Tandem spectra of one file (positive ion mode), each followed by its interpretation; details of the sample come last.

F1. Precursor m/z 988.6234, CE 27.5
• 87.0445/274 "C4H7O2+"
• 89.0600/999 "C4H9O2+"
• 91.9489/127
• 91.9548/98
• 111.0446/70 "C6H7O2+"
• 113.0607/99 "C6H9O2+"
• 133.0864/619 "C6H13O3+"
• 177.1135/148 "C8H17O4+"
• 309.2797/477 "C20H37O2+"
• 310.2836/166
ID: Tentative composition C44H94NO22+. tR 3.1 min.
Structure candidates for C44H90O22 [M+NH4]+, most likely first: OCCOCCOCCOCCOCCOCCOCCOCCOCCOCCOCCCCOCCOCCOCCOCCOCCOCCOCCOCCOCCOCCO, p=8% | CCOCCOCCOCCOCCOCCOCCOCCOCCOCCOCCOCCOCCOCCOCCOCCOCCOCCOCCOCCOCCOCCO (in silico), p=8% | none of these, p=84%

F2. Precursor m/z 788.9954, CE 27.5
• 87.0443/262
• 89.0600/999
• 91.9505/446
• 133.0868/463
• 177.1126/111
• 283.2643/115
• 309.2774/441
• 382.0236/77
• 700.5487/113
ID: By mass alone: 89.0600 C4H9O2+, 87.0443 C4H7O2+. Often a marker: 89.0600 (polyethylene glycol unit); isomers are possible. tR 3.1 min.

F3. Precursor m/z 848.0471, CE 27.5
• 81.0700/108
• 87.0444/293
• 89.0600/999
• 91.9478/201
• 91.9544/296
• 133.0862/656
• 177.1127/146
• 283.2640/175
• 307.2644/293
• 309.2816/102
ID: By mass alone: 89.0600 C4H9O2+, 87.0444 C4H7O2+, 81.0700 C6H9+. Often a marker: 89.0600 (polyethylene glycol unit); isomers are possible. tR 3.1 min.

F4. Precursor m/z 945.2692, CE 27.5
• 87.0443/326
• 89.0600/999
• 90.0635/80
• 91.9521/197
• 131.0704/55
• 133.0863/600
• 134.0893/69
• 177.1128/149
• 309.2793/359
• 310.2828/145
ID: By mass alone: 89.0600 C4H9O2+, 87.0443 C4H7O2+. Often a marker: 89.0600 (polyethylene glycol unit); isomers are possible. tR 3.1 min.

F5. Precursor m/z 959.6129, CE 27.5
• 73.0287/63 "C3H5O2+"
• 87.0443/310 "C4H7O2+"
• 89.0599/999 "C4H9O2+"
• 91.9488/181
• 91.9551/110
• 131.0705/79 "C6H11O3+"
• 133.0867/497 "C6H13O3+"
• 177.1131/190 "C8H17O4+"
• 309.2800/460 "C20H37O2+"
• 310.2837/145
ID: Likely the lipid LPE 18:1 (C23H46NO7P, [2M+H]+). Another ion of the same compound would help confirm this. tR 3.2 min.

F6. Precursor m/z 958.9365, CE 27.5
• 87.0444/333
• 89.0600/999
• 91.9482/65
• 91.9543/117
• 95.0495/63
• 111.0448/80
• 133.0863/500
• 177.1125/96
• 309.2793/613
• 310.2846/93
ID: By mass alone: 89.0600 C4H9O2+, 87.0444 C4H7O2+. Often a marker: 89.0600 (polyethylene glycol unit); isomers are possible. tR 3.2 min.

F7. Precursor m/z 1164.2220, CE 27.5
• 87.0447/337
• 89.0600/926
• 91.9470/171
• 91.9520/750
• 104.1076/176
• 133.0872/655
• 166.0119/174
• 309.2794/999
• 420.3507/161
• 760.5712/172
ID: By mass alone: 104.1076 C5H14NO+, 89.0600 C4H9O2+, 87.0447 C4H7O2+. Often a marker: 104.1076 (choline), 89.0600 (polyethylene glycol unit); isomers are possible. tR 3.2 min.

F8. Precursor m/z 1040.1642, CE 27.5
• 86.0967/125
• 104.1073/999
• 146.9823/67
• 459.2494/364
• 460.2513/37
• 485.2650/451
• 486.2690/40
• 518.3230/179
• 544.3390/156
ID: By mass alone: 104.1073 C5H14NO+, 86.0967 C5H12N+. Often a marker: 104.1073 (choline); isomers are possible. tR 3.3 min.

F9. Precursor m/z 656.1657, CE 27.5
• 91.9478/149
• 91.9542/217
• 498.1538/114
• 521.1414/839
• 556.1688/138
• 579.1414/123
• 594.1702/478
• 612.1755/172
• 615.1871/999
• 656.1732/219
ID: Mass differences fit CO2 to 612.1755. tR 3.7 min.

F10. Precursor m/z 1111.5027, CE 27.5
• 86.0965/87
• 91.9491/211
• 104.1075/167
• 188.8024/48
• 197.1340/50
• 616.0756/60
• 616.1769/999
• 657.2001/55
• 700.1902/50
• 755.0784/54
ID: By mass alone: 104.1075 C5H14NO+, 86.0965 C5H12N+. Often a marker: 104.1075 (choline); isomers are possible. tR 3.7 min.

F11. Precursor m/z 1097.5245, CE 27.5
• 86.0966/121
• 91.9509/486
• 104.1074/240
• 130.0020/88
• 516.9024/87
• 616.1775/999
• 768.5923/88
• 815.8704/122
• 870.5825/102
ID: By mass alone: 104.1074 C5H14NO+, 86.0966 C5H12N+. Often a marker: 104.1074 (choline); isomers are possible. tR 3.7 min.

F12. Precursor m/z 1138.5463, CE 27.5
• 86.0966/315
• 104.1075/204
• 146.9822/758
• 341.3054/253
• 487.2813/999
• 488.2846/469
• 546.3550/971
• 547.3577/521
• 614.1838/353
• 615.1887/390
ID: By mass alone: 104.1075 C5H14NO+, 86.0966 C5H12N+. Often a marker: 104.1075 (choline), 86.0966 (leucine or isoleucine immonium); isomers are possible. The spectrum may be mixed. tR 3.9 min.

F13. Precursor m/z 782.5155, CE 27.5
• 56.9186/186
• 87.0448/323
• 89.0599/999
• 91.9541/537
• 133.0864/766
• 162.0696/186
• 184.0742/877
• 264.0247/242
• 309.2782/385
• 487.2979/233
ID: By mass alone: 89.0599 C4H9O2+, 87.0448 C4H7O2+. Often a marker: 89.0599 (polyethylene glycol unit); isomers are possible. tR 3.9 min.

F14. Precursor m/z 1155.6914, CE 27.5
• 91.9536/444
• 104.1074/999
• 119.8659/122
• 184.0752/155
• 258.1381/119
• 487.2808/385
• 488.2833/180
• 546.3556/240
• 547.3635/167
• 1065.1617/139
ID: By mass alone: 104.1074 C5H14NO+. Often a marker: 104.1074 (choline); isomers are possible. tR 4.1 min.

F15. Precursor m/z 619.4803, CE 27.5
• 86.0971/37
• 91.9522/49
• 184.0741/999 "C5H15NO4P+"
ID: Likely the lipid SM 28:1;O2 (C33H67N2O6P, [M+H]+). The spectrum may be mixed. tR 4.8 min.

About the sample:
Source: Mus musculus
MS platform: Thermo Q Exactive Orbitrap
Treatment: vehicle
Material: blood plasma
Medium: high-fat diet
This injection: diet: HFD; sample source: Plasma; chromatography: Reversed phase; Thermo Acclaim C30 (150 x 2.1mm,3um)
Title: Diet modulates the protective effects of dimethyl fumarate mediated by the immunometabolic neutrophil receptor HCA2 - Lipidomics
